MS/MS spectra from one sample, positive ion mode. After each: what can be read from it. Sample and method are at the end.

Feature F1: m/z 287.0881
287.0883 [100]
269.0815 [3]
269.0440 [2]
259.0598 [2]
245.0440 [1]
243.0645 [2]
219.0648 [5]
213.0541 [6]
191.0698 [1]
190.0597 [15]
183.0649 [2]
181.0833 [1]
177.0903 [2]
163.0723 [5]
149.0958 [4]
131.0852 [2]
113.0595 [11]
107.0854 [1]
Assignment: Best ion formula, uncertain: C14H16NaO5+. Observed at 3.6 min.
Peaks:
287.0883 C14H16NaO5+ (precursor)
219.0648 C12H11O4+
213.0541 C13H9O3+
191.0698 C11H11O3+
190.0597 C9H11NaO3+•
183.0649 C9H11O4+
177.0903 C11H13O2+
163.0723 C8H12NaO2+
149.0958 C10H13O+
131.0852 C10H11+
113.0595 C6H9O2+
107.0854 C8H11+

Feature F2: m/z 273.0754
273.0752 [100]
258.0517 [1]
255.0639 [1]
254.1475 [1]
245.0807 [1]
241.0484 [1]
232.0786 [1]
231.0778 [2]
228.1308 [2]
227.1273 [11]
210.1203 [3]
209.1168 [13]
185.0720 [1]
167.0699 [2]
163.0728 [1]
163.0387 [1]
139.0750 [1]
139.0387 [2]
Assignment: Best ion formula, uncertain: C15H13O5+. A better scan would help confirm this. Observed at 3.6 min.

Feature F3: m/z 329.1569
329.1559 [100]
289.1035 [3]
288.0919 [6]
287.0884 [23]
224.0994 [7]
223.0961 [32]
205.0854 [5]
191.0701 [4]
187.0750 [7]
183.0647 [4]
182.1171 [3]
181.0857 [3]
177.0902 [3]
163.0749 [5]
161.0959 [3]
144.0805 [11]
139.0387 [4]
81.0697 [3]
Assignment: Best ion formula, uncertain: C14H26NaO7+. This ion alone may not settle the call. Observed at 3.6 min.
Peaks:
329.1559 C14H26NaO7+ (precursor)
223.0961 C12H15O4+
205.0854 C12H13O3+
191.0701 C11H11O3+
187.0750 C12H11O2+
177.0902 C11H13O2+
163.0749 C10H11O2+
161.0959 C11H13O+
139.0387 C7H7O3+
81.0697 C6H9+

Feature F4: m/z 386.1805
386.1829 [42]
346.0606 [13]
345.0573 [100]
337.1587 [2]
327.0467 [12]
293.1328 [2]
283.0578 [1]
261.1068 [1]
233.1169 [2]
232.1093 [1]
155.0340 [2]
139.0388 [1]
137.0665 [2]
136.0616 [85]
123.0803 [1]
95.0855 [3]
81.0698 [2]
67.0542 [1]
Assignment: Best ion formula, uncertain: C18H28NO8+. A better scan would help confirm this. Observed at 3.6 min.

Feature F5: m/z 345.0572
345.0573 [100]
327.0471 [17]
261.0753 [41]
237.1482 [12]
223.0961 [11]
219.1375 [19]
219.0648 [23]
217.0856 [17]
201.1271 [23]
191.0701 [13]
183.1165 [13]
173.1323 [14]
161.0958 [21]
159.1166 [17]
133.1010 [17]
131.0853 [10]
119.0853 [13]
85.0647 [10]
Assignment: Best ion formula, uncertain: C15H14NaO8+. Observed at 3.6 min.
Peaks:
345.0573 C15H14NaO8+ (precursor)
327.0471 C15H12NaO7+
261.0753 C14H13O5+
219.0648 C12H11O4+
217.0856 C13H13O3+
191.0701 C11H11O3+
161.0958 C11H13O+
131.0853 C10H11+
119.0853 C9H11+
85.0647 C5H9O+

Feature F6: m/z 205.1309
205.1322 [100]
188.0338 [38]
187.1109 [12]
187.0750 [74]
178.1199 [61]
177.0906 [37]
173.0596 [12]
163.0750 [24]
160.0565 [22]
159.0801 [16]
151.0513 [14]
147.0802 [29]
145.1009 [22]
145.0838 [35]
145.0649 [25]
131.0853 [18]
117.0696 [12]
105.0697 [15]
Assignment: Best ion formula, uncertain: C10H18N2NaO+. A better scan would help confirm this. Observed at 3.6 min.

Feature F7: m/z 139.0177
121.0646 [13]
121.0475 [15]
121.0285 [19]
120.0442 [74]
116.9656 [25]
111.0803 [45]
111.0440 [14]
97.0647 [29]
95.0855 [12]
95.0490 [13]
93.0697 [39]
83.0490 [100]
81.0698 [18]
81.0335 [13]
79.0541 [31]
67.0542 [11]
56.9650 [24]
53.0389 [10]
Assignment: No confident formula. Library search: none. Observed at 3.6 min.

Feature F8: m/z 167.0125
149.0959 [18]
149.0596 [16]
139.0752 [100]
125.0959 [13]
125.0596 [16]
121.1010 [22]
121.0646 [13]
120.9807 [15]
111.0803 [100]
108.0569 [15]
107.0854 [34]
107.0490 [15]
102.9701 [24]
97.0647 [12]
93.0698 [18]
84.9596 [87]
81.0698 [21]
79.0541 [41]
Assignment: Reads as inorganic or metal-containing ion. A better scan would help confirm this. Observed at 3.6 min.

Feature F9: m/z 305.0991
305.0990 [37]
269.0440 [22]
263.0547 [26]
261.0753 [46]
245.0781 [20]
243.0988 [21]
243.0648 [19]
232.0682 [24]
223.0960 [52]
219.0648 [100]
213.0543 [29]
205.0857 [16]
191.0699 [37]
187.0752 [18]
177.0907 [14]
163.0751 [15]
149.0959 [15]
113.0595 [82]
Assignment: C14H18NaO6+; most likely C14H18O6 as [M+Na]+. No structure assigned. A better scan would help confirm this. Observed at 3.6 min.
Peaks:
305.0990 C14H18NaO6+ (precursor)
245.0781 C12H14NaO4+
243.0988 C13H16NaO3+
223.0960 C12H15O4+
219.0648 C12H11O4+
213.0543 C13H9O3+
205.0857 C12H13O3+
191.0699 C11H11O3+
187.0752 C12H11O2+
177.0907 C11H13O2+
163.0751 C10H11O2+
149.0959 C10H13O+
113.0595 C6H9O2+

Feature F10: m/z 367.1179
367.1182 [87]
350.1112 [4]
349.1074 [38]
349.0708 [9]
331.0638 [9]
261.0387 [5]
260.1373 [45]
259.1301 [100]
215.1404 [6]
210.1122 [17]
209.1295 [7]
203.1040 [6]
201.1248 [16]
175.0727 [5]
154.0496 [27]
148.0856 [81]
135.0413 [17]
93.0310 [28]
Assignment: Best ion formula, uncertain: C21H19O6+. A better scan would help confirm this. Much of the strong signal is not assigned to this ion. Observed at 3.6 min.

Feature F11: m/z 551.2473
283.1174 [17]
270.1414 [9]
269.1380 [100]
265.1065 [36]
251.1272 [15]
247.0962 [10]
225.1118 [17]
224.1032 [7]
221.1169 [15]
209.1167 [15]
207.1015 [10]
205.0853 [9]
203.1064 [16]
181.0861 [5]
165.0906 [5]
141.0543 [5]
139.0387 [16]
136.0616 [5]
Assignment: Best ion formula, uncertain: C28H39O11+. Observed at 3.7 min.
Peaks:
283.1174 C14H19O6+
269.1380 C14H21O5+
265.1065 C14H17O5+
251.1272 C14H19O4+
247.0962 C14H15O4+
225.1118 C12H17O4+
221.1169 C13H17O3+
209.1167 C12H17O3+
207.1015 C12H15O3+
205.0853 C12H13O3+
203.1064 C13H15O2+
181.0861 C10H13O3+
165.0906 C10H13O2+
141.0543 C7H9O3+
139.0387 C7H7O3+

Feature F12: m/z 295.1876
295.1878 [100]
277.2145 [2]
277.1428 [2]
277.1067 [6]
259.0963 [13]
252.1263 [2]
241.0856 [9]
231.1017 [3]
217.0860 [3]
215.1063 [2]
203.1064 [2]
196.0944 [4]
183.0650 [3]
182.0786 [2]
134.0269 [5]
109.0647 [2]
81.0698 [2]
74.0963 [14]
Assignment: Low-mass fragments fit 81.0698 C6H9+, 74.0963 C4H12N+. No confident formula. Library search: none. Observed at 3.7 min.

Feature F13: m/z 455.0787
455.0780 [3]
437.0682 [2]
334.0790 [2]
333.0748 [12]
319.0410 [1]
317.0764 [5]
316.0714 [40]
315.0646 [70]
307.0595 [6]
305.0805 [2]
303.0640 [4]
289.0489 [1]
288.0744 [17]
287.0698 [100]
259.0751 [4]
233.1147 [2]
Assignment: No confident formula. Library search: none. Observed at 3.7 min.

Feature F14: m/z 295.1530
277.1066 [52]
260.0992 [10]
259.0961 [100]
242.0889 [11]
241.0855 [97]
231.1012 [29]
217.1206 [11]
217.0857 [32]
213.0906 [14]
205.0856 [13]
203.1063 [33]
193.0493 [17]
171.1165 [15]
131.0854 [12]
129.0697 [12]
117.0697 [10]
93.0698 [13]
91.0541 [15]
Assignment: Composition C16H23O5+; not identified further. A better scan would help confirm this. Much of the strong signal is not assigned to this ion. Observed at 3.7 min.

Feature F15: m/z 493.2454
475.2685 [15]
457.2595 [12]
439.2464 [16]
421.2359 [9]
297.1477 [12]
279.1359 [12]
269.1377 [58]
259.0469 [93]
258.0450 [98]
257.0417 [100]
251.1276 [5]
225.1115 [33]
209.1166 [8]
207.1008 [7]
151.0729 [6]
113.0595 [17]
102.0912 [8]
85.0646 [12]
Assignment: Low-mass fragments fit 113.0595 C6H9O2+, 102.0912 C5H12NO+, 85.0646 C5H9O+. No confident formula. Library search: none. Observed at 3.7 min.

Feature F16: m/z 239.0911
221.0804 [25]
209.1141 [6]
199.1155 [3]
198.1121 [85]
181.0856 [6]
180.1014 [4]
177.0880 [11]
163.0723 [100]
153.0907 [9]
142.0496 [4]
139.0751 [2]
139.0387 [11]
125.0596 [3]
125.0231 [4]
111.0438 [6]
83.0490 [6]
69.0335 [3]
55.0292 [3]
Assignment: Composition C12H15O5+; not identified further. A better scan would help confirm this. Much of the strong signal is not assigned to this ion. Observed at 3.8 min.

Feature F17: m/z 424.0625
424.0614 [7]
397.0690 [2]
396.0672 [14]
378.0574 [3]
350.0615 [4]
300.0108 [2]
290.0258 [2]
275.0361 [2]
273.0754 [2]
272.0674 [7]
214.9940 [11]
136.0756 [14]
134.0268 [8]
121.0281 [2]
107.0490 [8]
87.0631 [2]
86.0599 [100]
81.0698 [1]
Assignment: C17H18N3O6S2+; most likely C17H17N3O6S2 as [M+H]+. No structure assigned. Observed at 3.8 min.
Peaks:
424.0614 C17H18N3O6S2+ (precursor)
396.0672 C16H18N3O5S2+
136.0756 C8H10NO+
134.0268 C4H8NO2S+
107.0490 C7H7O+
86.0599 C4H8NO+

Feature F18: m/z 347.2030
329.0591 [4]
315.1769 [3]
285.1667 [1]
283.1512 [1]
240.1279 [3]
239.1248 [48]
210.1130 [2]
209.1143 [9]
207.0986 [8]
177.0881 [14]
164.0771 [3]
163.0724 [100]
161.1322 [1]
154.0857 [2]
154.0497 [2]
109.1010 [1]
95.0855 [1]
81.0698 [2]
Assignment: [M+H]+ of C13H26N6O5; best candidate, uncertain: COCNc1nc(N(COC)COC)nc(N(COC)COC)n1. Observed at 3.8 min.
Candidates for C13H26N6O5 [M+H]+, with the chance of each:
COCNc1nc(N(COC)COC)nc(N(COC)COC)n1 (69%)
something else (31%)
Peaks:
177.0881 C7H9N6+
163.0724 C6H7N6+

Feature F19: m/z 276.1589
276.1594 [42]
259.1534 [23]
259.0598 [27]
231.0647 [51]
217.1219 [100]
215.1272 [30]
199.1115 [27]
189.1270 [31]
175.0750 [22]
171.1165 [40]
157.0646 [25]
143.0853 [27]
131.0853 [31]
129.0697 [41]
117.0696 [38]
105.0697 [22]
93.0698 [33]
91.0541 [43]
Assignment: Best ion formula, uncertain: C16H22NO3+. Observed at 3.8 min.
Peaks:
276.1594 C16H22NO3+ (precursor)
217.1219 C14H17O2+
199.1115 C14H15O+
189.1270 C13H17O+
175.0750 C11H11O2+
171.1165 C13H15+
157.0646 C11H9O+
143.0853 C11H11+
131.0853 C10H11+
129.0697 C10H9+
117.0696 C9H9+
105.0697 C8H9+
93.0698 C7H9+
91.0541 C7H7+

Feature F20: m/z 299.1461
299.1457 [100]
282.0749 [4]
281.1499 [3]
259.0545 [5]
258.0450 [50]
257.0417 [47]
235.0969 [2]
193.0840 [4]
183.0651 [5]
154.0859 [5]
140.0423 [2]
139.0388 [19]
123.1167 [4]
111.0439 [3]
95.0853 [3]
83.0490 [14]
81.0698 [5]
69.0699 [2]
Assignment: Best ion formula, uncertain: C13H24NaO6+. This ion alone may not settle the call. Observed at 3.8 min.

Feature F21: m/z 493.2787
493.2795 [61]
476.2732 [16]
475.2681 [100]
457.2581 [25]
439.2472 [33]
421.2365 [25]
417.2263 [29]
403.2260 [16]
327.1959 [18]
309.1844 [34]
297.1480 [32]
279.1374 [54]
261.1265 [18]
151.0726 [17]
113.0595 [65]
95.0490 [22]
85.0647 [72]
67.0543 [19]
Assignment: C27H41O8+; most likely C27H40O8 as [M+H]+. No structure assigned. Likely class: Steroids and steroid derivatives. Observed at 3.8 min.
Peaks:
493.2795 C27H41O8+ (precursor)
475.2681 C27H39O7+
457.2581 C27H37O6+
439.2472 C27H35O5+
421.2365 C27H33O4+
417.2263 C24H33O6+
403.2260 C27H31O3+
327.1959 C21H27O3+
261.1265 C19H17O+
113.0595 C6H9O2+
95.0490 C6H7O+
85.0647 C5H9O+
67.0543 C5H7+

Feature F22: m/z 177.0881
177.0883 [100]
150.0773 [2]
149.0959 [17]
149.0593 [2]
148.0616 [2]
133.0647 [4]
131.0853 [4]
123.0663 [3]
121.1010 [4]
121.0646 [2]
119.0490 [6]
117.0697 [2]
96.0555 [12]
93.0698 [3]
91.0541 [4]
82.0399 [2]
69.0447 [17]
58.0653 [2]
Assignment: Best ion formula, uncertain: C7H9N6+. Observed at 3.8 min.

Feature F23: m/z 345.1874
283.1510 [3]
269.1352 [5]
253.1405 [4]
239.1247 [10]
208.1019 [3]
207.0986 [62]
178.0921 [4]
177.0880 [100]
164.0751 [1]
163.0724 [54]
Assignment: Best ion formula, uncertain: C15H30NaO7+. This ion alone may not settle the call. Observed at 3.8 min.
Peaks:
269.1352 C12H22NaO5+
253.1405 C12H22NaO4+
239.1247 C11H20NaO4+

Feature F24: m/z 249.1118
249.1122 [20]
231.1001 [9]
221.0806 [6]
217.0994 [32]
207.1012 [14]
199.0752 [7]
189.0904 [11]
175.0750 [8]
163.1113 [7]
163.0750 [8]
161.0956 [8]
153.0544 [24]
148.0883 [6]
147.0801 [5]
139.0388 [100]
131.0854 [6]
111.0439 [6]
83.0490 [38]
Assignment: C14H17O4+; most likely C14H16O4 as [M+H]+. No structure assigned. Observed at 3.9 min.
Candidates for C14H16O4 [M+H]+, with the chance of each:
nigerapyrone D, COc1cc(C=CC(C)=CC(C)=O)oc(=O)c1C (8%)
COc1cc(=O)oc(C=CC(C)=CC(C)=O)c1C (in silico) (4%)
something else (88%)
Peaks:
249.1122 C14H17O4+ (precursor)
221.0806 C12H13O4+
207.1012 C12H15O3+
199.0752 C13H11O2+
189.0904 C12H13O2+
175.0750 C11H11O2+
163.1113 C11H15O+
163.0750 C10H11O2+
161.0956 C11H13O+
153.0544 C8H9O3+
147.0801 C10H11O+
139.0388 C7H7O3+
131.0854 C10H11+
111.0439 C6H7O2+
83.0490 C5H7O+

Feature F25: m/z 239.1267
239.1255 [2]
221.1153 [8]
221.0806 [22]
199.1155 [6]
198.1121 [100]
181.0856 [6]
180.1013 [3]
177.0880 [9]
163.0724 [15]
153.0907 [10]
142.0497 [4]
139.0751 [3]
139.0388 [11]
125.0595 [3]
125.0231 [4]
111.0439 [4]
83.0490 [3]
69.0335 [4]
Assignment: Composition C13H19O4+; not identified further. A better scan would help confirm this. Much of the strong signal is not assigned to this ion. Observed at 3.9 min.

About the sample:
Sample origin: Alternaria
Acquired on: Q Exactive
Method: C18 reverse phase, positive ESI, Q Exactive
Material: fungal culture extract
Extract: ethyl acetate
Time: 3 weeks
Title: Chemical and Genetic Fungal Diversity
Tags: LCMS, ALTERNARIA
Accession: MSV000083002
